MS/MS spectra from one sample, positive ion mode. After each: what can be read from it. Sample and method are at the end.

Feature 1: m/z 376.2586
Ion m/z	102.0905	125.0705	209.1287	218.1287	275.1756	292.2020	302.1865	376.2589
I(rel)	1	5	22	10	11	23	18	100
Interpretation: [M+H]+ of C21H33N3O3; best candidate, uncertain: CC(C)(C)C(=O)Nc1cc(NC(=O)C(C)(C)C)cc(NC(=O)C(C)(C)C)c1. Observed at 10.2 min.
Possible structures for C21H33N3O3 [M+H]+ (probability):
  CC(C)(C)C(=O)Nc1cc(NC(=O)C(C)(C)C)cc(NC(=O)C(C)(C)C)c1 (68%)
  none of these (32%)
Peak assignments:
  376.2589 C21H34N3O3+ (precursor)
  302.1865 C17H24N3O2+ (C4H10O lost)
  292.2020 C16H26N3O2+ (C5H8O lost)
  275.1756 C16H23N2O2+ (C5H11NO lost)
  218.1287 C12H16N3O+ (C9H18O2 lost)
  209.1287 C11H17N2O2+ (C10H17NO lost)
  125.0705 C6H9N2O+

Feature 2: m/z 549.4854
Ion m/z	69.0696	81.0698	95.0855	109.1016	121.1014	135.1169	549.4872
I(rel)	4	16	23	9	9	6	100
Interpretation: Best ion formula, uncertain: C35H65O4+. Observed at 20.4 min.
Peak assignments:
  549.4872 C35H65O4+ (precursor)
  121.1014 C9H13+
  109.1016 C8H13+
  95.0855 C7H11+
  81.0698 C6H9+
  69.0696 C5H9+

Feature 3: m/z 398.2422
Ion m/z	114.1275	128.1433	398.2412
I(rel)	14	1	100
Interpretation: [M+Na]+ of C21H33N3O3; best candidate, uncertain: CC(C)(C)C(=O)Nc1cc(NC(=O)C(C)(C)C)cc(NC(=O)C(C)(C)C)c1. This ion alone may not settle the call. Observed at 10.0 min.
Peak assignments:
  398.2412 C21H33N3NaO3+ (precursor)
  128.1433 C8H18N+
  114.1275 C7H16N+

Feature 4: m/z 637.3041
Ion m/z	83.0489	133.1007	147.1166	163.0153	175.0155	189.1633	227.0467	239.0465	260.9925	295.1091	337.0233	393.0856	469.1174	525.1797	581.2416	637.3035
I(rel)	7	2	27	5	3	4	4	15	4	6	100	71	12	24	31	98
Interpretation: [M+H]+ of C33H50O8P2; best candidate, uncertain: CC(C)(C)c1ccc(OP2(=O)OCC3(CO2)COP(=O)(Oc2ccc(C(C)(C)C)cc2C(C)(C)C)OC3)c(C(C)(C)C)c1. Observed at 16.7 min.
Possible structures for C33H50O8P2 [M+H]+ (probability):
  CC(C)(C)c1ccc(OP2(=O)OCC3(CO2)COP(=O)(Oc2ccc(C(C)(C)C)cc2C(C)(C)C)OC3)c(C(C)(C)C)c1 (63%)
  none of these (37%)
Peak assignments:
  637.3035 C33H51O8P2+ (precursor)
  581.2416 C29H43O8P2+ (C4H8 lost)
  525.1797 C25H35O8P2+ (C8H16 lost)
  469.1174 C21H27O8P2+ (C12H24 lost)
  393.0856 C15H23O8P2+
  337.0233 C11H15O8P2+
  295.1091 C15H20O4P+
  260.9925 C5H11O8P2+
  239.0465 C11H12O4P+
  189.1633 C14H21+
  163.0153 C5H8O4P+
  147.1166 C11H15+
  83.0489 C5H7O+

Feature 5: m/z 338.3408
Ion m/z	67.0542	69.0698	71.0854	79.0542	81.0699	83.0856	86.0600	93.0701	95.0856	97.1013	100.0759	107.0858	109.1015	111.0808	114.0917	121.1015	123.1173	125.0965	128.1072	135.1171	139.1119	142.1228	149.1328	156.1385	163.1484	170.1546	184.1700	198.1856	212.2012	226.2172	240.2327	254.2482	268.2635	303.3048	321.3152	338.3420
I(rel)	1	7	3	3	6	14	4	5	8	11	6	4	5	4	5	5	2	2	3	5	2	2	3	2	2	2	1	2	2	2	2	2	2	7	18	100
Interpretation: Ion C22H44NO+, likely [M+H]+ of C22H43NO; structure open. Observed at 18.9 min.
Peak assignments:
  338.3420 C22H44NO+ (precursor)
  321.3152 C22H41O+ (NH3 lost)
  303.3048 C22H39+ (H2O + NH3 lost)
  268.2635 C17H34NO+ (C5H10 lost)
  254.2482 C16H32NO+ (C6H12 lost)
  240.2327 C15H30NO+ (C7H14 lost)
  226.2172 C14H28NO+ (C8H16 lost)
  212.2012 C13H26NO+ (C9H18 lost)
  198.1856 C12H24NO+ (C10H20 lost)
  184.1700 C11H22NO+ (C11H22 lost)
  170.1546 C10H20NO+ (C12H24 lost)
  163.1484 C12H19+ (C10H25NO lost)
  156.1385 C9H18NO+ (C13H26 lost)
  149.1328 C11H17+ (C11H27NO lost)
  142.1228 C8H16NO+ (C14H28 lost)
  139.1119 C9H15O+ (C13H29N lost)
  128.1072 C7H14NO+
  125.0965 C8H13O+
  123.1173 C9H15+
  121.1015 C9H13+
  114.0917 C6H12NO+
  111.0808 C7H11O+
  109.1015 C8H13+
  107.0858 C8H11+
  100.0759 C5H10NO+
  97.1013 C7H13+
  95.0856 C7H11+
  93.0701 C7H9+
  86.0600 C4H8NO+
  83.0856 C6H11+
  81.0699 C6H9+
  79.0542 C6H7+
  71.0854 C5H11+
  69.0698 C5H9+
  67.0542 C5H7+

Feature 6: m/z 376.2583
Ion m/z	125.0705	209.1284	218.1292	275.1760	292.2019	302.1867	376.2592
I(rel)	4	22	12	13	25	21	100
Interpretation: [M+H]+ of C21H33N3O3; best candidate, uncertain: CC(C)(C)C(=O)Nc1cc(NC(=O)C(C)(C)C)cc(NC(=O)C(C)(C)C)c1. Observed at 10.7 min.
Possible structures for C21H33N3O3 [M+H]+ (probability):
  CC(C)(C)C(=O)Nc1cc(NC(=O)C(C)(C)C)cc(NC(=O)C(C)(C)C)c1 (68%)
  none of these (32%)
Peak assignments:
  376.2592 C21H34N3O3+ (precursor)
  302.1867 C17H24N3O2+ (C4H10O lost)
  292.2019 C16H26N3O2+ (C5H8O lost)
  275.1760 C16H23N2O2+ (C5H11NO lost)
  218.1292 C12H16N3O+ (C9H18O2 lost)
  209.1284 C11H17N2O2+ (C10H17NO lost)
  125.0705 C6H9N2O+

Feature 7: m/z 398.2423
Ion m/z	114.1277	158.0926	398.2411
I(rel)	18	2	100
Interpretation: [M+Na]+ of C21H33N3O3; best candidate, uncertain: CC(C)(C)C(=O)Nc1cc(NC(=O)C(C)(C)C)cc(NC(=O)C(C)(C)C)c1. This ion alone may not settle the call. Observed at 10.0 min.
Peak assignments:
  398.2411 C21H33N3NaO3+ (precursor)
  158.0926 C6H12N3O2+
  114.1277 C7H16N+

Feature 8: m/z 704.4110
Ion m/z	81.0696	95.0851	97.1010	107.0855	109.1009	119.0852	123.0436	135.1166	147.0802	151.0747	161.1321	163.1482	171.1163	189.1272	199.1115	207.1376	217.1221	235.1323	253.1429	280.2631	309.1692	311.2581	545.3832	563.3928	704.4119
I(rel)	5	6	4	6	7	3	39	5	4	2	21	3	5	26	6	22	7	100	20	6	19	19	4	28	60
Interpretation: Best ion formula, uncertain: C35H63NO11P+. Likely class: Glycerophospholipids. Observed at 13.5 min.
Peak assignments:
  704.4119 C35H63NO11P+ (precursor)
  563.3928 C33H55O7+ (C2H8NO4P lost)
  311.2581 C19H35O3+
  309.1692 C17H25O5+
  280.2631 C18H34NO+
  253.1429 C14H21O4+
  235.1323 C14H19O3+
  217.1221 C14H17O2+
  207.1376 C13H19O2+
  199.1115 C14H15O+
  189.1272 C13H17O+
  171.1163 C13H15+
  161.1321 C12H17+
  147.0802 C10H11O+
  123.0436 C7H7O2+
  109.1009 C8H13+
  107.0855 C8H11+
  97.1010 C7H13+
  95.0851 C7H11+
  81.0696 C6H9+

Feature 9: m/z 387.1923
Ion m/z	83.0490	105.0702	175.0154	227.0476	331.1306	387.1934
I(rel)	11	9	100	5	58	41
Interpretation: Best ion formula, uncertain: C21H27N2O5+. This scan alone may not settle the call. Observed at 10.8 min.

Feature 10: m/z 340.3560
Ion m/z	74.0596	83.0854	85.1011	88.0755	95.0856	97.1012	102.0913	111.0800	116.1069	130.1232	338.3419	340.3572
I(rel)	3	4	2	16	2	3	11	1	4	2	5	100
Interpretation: [M+H]+ of C22H45NO; a weak lead is Docosanamide, CCCCCCCCCCCCCCCCCCCCCC(N)=O or something close to it. Observed at 20.2 min.
Possible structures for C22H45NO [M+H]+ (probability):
  Docosanamide, CCCCCCCCCCCCCCCCCCCCCC(N)=O (68%)
  none of these (32%)
Peak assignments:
  340.3572 C22H46NO+ (precursor)
  130.1232 C7H16NO+
  116.1069 C6H14NO+
  111.0800 C7H11O+
  102.0913 C5H12NO+
  97.1012 C7H13+
  95.0856 C7H11+
  88.0755 C4H10NO+
  85.1011 C6H13+
  83.0854 C6H11+
  74.0596 C3H8NO+

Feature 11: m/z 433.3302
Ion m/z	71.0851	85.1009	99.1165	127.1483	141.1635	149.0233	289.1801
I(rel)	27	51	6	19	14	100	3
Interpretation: Ion C27H45O4+, likely [M+H]+ of C27H44O4; structure open. Observed at 20.1 min.
Possible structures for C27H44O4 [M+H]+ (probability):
  2-O-decyl 1-O-nonyl benzene-1,2-dicarboxylate, CCCCCCCCCCOC(=O)c1ccccc1C(=O)OCCCCCCCCC (30%)
  CC(C)CCCCCCCOC(=O)c1ccccc1C(=O)OCCCCCCC(C)C (3%)
  CC(CCCOC(=O)c1ccccc1C(=O)OCCC(C)CC(C)(C)C)CC(C)(C)C (in silico) (3%)
  none of these (64%)
Peak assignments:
  149.0233 C8H5O3+
  141.1635 C10H21+
  127.1483 C9H19+
  99.1165 C7H15+
  85.1009 C6H13+
  71.0851 C5H11+

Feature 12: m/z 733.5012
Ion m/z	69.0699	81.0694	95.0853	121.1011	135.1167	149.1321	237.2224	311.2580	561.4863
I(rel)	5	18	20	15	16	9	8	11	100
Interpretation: Best ion formula, uncertain: C39H74O10P+. Observed at 19.5 min.
Peak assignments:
  561.4863 C36H65O4+ (C3H9O6P lost)
  311.2580 C19H35O3+
  237.2224 C16H29O+
  149.1321 C11H17+
  121.1011 C9H13+
  95.0853 C7H11+
  81.0694 C6H9+
  69.0699 C5H9+

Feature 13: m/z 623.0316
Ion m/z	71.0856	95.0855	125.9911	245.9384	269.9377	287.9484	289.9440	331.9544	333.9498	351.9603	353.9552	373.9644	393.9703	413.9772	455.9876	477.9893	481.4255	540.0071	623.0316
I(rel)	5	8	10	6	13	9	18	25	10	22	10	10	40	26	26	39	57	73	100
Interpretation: By mass alone: 95.0855 C7H11+, 71.0856 C5H11+. Observed at 19.2 min.

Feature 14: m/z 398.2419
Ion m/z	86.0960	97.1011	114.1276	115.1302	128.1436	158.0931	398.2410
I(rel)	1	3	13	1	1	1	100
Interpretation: Best ion formula, uncertain: C21H33N3NaO3+. This ion alone may not settle the call. Observed at 10.3 min.
Peak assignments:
  398.2410 C21H33N3NaO3+ (precursor)
  128.1436 C8H18N+
  114.1276 C7H16N+
  97.1011 C7H13+
  86.0960 C5H12N+

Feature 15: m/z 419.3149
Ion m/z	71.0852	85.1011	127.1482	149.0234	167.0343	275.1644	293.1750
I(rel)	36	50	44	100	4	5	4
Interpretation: Likely Diisononyl phthalate, CC(C)CCCCCCOC(=O)c1ccccc1C(=O)OCCCCCCC(C)C or a close isomer (C26H42O4, [M+H]+). Observed at 19.5 min.
Possible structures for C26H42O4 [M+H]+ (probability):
  Diisononyl phthalate, CC(C)CCCCCCOC(=O)c1ccccc1C(=O)OCCCCCCC(C)C (75%)
  Bis(3,5,5-trimethylhexyl) phthalate, CC(CCOC(=O)c1ccccc1C(=O)OCCC(C)CC(C)(C)C)CC(C)(C)C (8%)
  none of these (17%)
Peak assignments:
  275.1644 C17H23O3+ (C9H20O lost)
  167.0343 C8H7O4+
  149.0234 C8H5O3+
  127.1482 C9H19+
  85.1011 C6H13+
  71.0852 C5H11+

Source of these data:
Species: Pseudoalteromonas
Mass spectrometer: impact II
Medium: broth
Strain: CnMc7-37
Extract: Lyophilized
Project: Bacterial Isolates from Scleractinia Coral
